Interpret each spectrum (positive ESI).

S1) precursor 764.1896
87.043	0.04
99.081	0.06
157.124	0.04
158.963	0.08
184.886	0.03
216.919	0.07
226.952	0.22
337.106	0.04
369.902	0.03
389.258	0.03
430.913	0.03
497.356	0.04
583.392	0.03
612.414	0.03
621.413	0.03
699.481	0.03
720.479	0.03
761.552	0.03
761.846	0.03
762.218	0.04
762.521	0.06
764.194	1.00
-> Small ions: 99.081 C6H11O+, 87.043 C4H7O2+. It comes off at 550 s.

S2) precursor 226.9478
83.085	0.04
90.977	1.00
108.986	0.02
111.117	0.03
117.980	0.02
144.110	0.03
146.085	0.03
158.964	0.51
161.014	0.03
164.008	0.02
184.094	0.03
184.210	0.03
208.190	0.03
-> Reads as inorganic or metal-containing ion. This scan alone may not settle the call. It comes off at 558 s.

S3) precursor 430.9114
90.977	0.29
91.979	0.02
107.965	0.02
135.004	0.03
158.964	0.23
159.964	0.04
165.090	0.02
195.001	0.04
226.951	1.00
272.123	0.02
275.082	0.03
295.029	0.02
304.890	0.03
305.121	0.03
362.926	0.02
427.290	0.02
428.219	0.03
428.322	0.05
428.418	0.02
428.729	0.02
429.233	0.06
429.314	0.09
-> Reads as inorganic or metal-containing ion. It comes off at 564 s.

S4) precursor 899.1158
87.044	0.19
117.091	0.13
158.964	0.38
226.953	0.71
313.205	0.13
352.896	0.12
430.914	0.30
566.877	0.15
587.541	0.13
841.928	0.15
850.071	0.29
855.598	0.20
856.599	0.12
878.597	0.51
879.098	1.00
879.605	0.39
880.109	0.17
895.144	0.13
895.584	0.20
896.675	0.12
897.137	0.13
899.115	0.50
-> Small ions: 117.091 C6H13O2+, 87.044 C4H7O2+. It comes off at 567 s.

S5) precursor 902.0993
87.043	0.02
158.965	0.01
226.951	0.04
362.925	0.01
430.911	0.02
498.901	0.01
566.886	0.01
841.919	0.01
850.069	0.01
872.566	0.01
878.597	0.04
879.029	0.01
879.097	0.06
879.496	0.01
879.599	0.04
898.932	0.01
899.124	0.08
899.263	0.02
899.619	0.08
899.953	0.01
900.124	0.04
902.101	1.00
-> Small ions: 87.043 C4H7O2+. It comes off at 569 s.

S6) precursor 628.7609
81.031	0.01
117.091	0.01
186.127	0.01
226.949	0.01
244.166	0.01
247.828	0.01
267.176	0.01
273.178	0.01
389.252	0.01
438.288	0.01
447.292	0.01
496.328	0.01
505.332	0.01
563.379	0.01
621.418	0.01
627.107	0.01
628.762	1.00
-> Reads as inorganic or metal-containing ion. This scan alone may not settle the call. It comes off at 572 s.

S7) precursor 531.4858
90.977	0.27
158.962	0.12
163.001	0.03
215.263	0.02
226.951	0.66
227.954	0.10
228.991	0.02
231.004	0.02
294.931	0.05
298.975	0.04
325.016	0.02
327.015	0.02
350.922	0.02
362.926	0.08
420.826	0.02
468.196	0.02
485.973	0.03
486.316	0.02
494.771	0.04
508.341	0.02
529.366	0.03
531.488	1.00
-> Best ion formula, uncertain: C32H64N2NaO2+. Another ion of the same compound would help confirm this. It comes off at 580 s.

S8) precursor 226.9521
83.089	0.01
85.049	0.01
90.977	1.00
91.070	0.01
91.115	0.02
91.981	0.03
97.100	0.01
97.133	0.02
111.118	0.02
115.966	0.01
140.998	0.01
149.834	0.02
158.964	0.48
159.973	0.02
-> Probably not a sample metabolite as such: salt cluster ion, C3HO4F3Na3+. It comes off at 582 s.

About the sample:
Source: Homo sapiens
Acquired on: maXis
Material: feces
Project: Danone fermentation study
Tags: fecal, fermentation, fermented foods
